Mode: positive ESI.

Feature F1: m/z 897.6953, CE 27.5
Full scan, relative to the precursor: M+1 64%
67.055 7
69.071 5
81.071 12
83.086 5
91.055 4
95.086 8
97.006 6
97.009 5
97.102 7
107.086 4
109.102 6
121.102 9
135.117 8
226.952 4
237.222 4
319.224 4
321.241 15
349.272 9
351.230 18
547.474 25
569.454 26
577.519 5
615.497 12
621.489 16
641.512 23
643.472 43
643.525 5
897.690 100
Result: By mass alone: 135.117 C10H15+, 121.102 C9H13+, 109.102 C8H13+, 107.086 C8H11+, 97.102 C7H13+, 95.086 C7H11+, 91.055 C7H7+, 83.086 C6H11+, 81.071 C6H9+, 69.071 C5H9+, 67.055 C5H7+. Formula: undetermined. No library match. RT 17.5 min.

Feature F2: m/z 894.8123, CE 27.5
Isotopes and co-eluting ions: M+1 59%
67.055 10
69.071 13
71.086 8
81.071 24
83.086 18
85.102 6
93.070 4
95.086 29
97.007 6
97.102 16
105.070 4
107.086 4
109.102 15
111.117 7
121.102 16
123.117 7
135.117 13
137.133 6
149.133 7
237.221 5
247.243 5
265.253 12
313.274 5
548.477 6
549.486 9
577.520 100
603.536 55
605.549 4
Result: Ion C55H108NO7+, likely [M+NH4]+ of C55H104O7; structure open. Confidence 0.90. RT 17.5 min.
Assigned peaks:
- 67.055 = C5H7+
- 69.071 = C5H9+
- 71.086 = C5H11+
- 81.071 = C6H9+
- 83.086 = C6H11+
- 85.102 = C6H13+
- 93.070 = C7H9+
- 95.086 = C7H11+
- 97.102 = C7H13+
- 109.102 = C8H13+
- 111.117 = C8H15+
- 121.102 = C9H13+
- 123.117 = C9H15+
- 135.117 = C10H15+
- 137.133 = C10H17+
- 149.133 = C11H17+
- 237.221 = C16H29O+
- 247.243 = C18H31+
- 265.253 = C18H33O+
- 313.274 = C19H37O3+
- 577.520 = C37H69O4+

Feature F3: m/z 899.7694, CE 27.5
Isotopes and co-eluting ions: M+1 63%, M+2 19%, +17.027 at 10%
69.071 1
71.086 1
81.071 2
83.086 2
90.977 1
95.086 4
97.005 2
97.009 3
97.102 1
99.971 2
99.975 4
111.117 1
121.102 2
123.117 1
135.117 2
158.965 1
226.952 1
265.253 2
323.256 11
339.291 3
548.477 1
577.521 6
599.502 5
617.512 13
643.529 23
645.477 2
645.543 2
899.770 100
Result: Ion C55H104NaO7+, likely [M+Na]+ of C55H104O7; structure open. This scan alone may not settle the call. Confidence 0.74. RT 17.5 min.
Assigned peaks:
- 69.071 = C5H9+
- 71.086 = C5H11+
- 81.071 = C6H9+
- 83.086 = C6H11+
- 95.086 = C7H11+
- 97.102 = C7H13+
- 111.117 = C8H15+
- 121.102 = C9H13+
- 123.117 = C9H15+
- 135.117 = C10H15+
- 265.253 = C18H33O+
- 323.256 = C18H36NaO3+
- 339.291 = C21H39O3+
- 599.502 = C37H68NaO4+
- 617.512 = C37H70NaO5+
- 643.529 = C39H72NaO5+
- 899.770 = precursor

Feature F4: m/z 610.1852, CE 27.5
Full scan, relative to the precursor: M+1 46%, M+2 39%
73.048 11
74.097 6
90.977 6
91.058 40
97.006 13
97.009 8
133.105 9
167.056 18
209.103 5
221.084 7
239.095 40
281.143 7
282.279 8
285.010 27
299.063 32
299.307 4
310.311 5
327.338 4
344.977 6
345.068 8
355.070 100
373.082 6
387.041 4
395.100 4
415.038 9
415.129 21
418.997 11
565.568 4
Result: Reads as siloxane background ion. Confidence 0.95. RT 17.5 min.

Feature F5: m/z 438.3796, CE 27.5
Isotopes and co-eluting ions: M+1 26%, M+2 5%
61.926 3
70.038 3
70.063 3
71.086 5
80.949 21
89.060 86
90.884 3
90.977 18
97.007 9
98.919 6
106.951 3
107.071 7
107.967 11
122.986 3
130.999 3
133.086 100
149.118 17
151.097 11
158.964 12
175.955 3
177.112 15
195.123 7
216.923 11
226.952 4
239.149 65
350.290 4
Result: Ion C23H52NO6+, likely [M+NH4]+ of C23H48O6; structure open. Confidence 0.90. RT 17.5 min.
Assigned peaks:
- 71.086 = C5H11+
- 107.071 = C4H11O3+
- 149.118 = C7H17O3+
- 151.097 = C6H15O4+
- 195.123 = C8H19O5+
- 239.149 = C10H23O6+
Possible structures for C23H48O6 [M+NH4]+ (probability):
- 2-[2-[2-[2-(2-tridecoxyethoxy)ethoxy]ethoxy]ethoxy]ethanol, CCCCCCCCCCCCCOCCOCCOCCOCCOCCO 30%
- CCCCCCCCCCCC(C)OCCOCCOCCOCCOCCO (in silico) 7%
- other 63%

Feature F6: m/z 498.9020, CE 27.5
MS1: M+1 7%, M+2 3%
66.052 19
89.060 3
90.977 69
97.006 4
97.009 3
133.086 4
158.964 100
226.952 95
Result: Likely salt cluster ion: C7H3O10F6Na6+. Confidence 0.96. RT 17.6 min.

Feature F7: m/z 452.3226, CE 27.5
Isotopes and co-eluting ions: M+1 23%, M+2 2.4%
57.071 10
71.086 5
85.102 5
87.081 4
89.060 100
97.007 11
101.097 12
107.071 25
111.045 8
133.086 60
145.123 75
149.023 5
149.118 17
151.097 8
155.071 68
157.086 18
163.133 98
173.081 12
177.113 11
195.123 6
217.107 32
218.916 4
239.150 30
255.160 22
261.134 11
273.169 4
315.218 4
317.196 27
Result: [M+NH4]+ of C22H42O8, probably Bis[2-(2-butoxyethoxy)ethyl] hexandioate, CCCCOCCOCCOC(=O)CCCCC(=O)OCCOCCOCCCC. Confidence 0.72. RT 17.6 min.
Assigned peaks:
- 57.071 = C4H9+ (piece *CCCC)
- 71.086 = C5H11+
- 85.102 = C6H13+
- 87.081 = C5H11O+ (piece *COCCCC)
- 89.060 = C4H9O2+
- 101.097 = C6H13O+ (piece *CCOCCCC)
- 107.071 = C4H11O3+
- 111.045 = C6H7O2+
- 133.086 = C6H13O3+
- 145.123 = C8H17O2+ (piece *CCOCCOCCCC)
- 149.023 = C8H5O3+
- 149.118 = C7H17O3+
- 151.097 = C6H15O4+
- 155.071 = C8H11O3+
- 157.086 = C8H13O3+
- 163.133 = C8H19O3+ (piece *OCCOCCOCCCC)
- 173.081 = C8H13O4+
- 177.113 = C8H17O4+
- 195.123 = C8H19O5+
- 217.107 = C10H17O5+
- 239.150 = C10H23O6+
Possible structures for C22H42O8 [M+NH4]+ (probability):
- Bis[2-(2-butoxyethoxy)ethyl] hexandioate, CCCCOCCOCCOC(=O)CCCCC(=O)OCCOCCOCCCC 72%
- other 28%

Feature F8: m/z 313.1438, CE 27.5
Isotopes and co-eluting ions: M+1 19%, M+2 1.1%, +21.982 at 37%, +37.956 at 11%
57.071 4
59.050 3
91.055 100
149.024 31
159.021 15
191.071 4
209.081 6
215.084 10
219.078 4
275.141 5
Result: Likely Benzyl butyl phthalate, CCCCOC(=O)c1ccccc1C(=O)OCc1ccccc1 or a close isomer (C19H20O4, [M+H]+). Confidence 0.83. RT 17.6 min.
Assigned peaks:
- 57.071 = C4H9+
- 91.055 = C7H7+
- 149.024 = C8H5O3+
- 191.071 = C11H11O3+
- 209.081 = C11H13O4+
Possible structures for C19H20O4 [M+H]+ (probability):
- Benzyl butyl phthalate, CCCCOC(=O)c1ccccc1C(=O)OCc1ccccc1 83%
- other 17%

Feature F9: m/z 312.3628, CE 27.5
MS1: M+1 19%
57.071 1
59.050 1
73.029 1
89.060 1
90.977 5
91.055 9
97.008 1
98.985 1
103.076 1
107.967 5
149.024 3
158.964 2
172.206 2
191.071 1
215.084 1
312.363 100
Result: Ion formula probably C21H46N+. The call may need more than this one scan. RT 17.6 min.

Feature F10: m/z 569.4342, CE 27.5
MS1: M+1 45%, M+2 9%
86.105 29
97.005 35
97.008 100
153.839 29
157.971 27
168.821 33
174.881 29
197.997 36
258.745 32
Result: Ion formula C35H62KO3+; adduct and structure open. This ion alone may not settle the call. Much of the strong signal is not assigned to this ion. RT 17.6 min.

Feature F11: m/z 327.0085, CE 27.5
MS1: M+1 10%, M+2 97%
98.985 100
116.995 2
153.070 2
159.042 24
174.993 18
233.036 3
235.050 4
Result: Ion formula probably C9H19Cl3O4P+. RT 17.6 min.

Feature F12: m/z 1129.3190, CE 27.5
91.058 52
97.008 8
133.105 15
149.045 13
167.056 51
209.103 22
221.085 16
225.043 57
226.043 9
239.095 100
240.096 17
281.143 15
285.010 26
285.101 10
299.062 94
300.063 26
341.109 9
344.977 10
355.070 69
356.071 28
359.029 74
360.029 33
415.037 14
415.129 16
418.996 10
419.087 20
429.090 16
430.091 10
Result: Reads as siloxane background ion. Confidence 0.95. RT 17.6 min.

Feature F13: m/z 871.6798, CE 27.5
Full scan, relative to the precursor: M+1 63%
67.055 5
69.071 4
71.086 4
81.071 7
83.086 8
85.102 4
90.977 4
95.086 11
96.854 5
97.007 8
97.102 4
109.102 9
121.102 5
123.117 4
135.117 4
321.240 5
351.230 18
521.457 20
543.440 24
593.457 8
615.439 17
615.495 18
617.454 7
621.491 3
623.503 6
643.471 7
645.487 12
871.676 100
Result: By mass alone: 135.117 C10H15+, 123.117 C9H15+, 121.102 C9H13+, 109.102 C8H13+, 97.102 C7H13+, 95.086 C7H11+, 85.102 C6H13+, 83.086 C6H11+, 81.071 C6H9+, 71.086 C5H11+, 69.071 C5H9+, 67.055 C5H7+. Formula: undetermined. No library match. RT 17.6 min.

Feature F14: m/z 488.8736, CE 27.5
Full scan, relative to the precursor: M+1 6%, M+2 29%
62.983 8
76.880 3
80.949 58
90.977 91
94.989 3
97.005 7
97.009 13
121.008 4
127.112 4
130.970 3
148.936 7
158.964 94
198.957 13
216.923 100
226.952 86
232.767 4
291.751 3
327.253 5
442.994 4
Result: Reads as inorganic or metal-containing ion. Confidence 0.80. RT 17.6 min.

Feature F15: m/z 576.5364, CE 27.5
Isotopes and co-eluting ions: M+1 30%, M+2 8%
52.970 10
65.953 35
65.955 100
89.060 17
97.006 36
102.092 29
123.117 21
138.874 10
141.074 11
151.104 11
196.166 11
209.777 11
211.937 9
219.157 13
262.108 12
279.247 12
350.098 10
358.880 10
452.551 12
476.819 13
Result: By mass alone: 123.117 C9H15+, 102.092 C5H12NO+, 89.060 C4H9O2+. Formula: undetermined. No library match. RT 17.7 min.

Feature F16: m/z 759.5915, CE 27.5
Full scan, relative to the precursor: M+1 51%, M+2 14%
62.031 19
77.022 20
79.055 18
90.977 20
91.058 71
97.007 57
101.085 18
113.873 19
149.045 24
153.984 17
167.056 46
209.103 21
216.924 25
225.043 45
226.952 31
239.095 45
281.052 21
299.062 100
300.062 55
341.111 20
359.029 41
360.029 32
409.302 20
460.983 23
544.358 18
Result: By mass alone: 149.045 C5H9O5+, 79.055 C6H7+. Formula: undetermined. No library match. RT 17.7 min.

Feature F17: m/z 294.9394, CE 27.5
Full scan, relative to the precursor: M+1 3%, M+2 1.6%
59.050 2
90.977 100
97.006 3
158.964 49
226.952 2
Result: Reads as inorganic or metal-containing ion. Confidence 0.80. RT 17.7 min.

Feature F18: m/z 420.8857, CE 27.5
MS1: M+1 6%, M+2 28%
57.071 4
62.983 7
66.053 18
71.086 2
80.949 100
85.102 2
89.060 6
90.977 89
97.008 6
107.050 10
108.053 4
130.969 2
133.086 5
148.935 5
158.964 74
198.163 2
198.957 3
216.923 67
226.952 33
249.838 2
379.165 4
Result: Reads as inorganic or metal-containing ion. Confidence 0.80. RT 17.7 min.

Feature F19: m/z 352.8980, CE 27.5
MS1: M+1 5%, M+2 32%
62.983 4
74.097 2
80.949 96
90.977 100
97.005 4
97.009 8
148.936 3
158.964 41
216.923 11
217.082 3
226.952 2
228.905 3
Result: Reads as inorganic or metal-containing ion. Confidence 0.80. RT 17.7 min.

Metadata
Sample origin: Homo sapiens
Mass spectrometer: Thermo Q Exactive Orbitrap
This injection: strain: TERT-hWA; extract: hexane phase; method: hexane phase; reversed phase C18; positive mode; time: day 19; material: Adipocyte spheroids; treatment: adipogenic differentiation cocktail
Title: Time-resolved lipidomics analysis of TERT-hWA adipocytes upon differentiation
